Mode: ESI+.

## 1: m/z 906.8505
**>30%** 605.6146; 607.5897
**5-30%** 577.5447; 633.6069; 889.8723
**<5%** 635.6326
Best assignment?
Ion formula probably C57H112NO6+. This scan alone may not settle the call. Retention 29.6 min.

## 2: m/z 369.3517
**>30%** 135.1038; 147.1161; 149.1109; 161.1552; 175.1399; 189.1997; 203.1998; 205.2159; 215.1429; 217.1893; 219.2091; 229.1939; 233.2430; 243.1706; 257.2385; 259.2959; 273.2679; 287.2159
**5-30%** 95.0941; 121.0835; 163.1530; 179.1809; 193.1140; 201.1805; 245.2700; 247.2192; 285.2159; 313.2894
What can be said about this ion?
Ion formula probably C27H45+. This scan alone may not settle the call. Some main peaks are unassigned, so the spectrum may be mixed. Retention 29.5 min.

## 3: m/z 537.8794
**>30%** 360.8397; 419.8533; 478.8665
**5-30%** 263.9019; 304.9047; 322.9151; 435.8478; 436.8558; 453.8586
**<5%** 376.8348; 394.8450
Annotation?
Likely inorganic or metal-containing ion. Estimated probability 0.80. Retention 29.5 min.

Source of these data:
Source: Homo sapiens
Instrument: LTQ Velos ETD
Study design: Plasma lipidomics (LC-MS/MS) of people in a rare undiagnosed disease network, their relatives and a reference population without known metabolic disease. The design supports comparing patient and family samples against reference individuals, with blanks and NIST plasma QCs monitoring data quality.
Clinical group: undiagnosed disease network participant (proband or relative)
Material: blood plasma
Method: LC-MS/MS lipidomics positive mode
Data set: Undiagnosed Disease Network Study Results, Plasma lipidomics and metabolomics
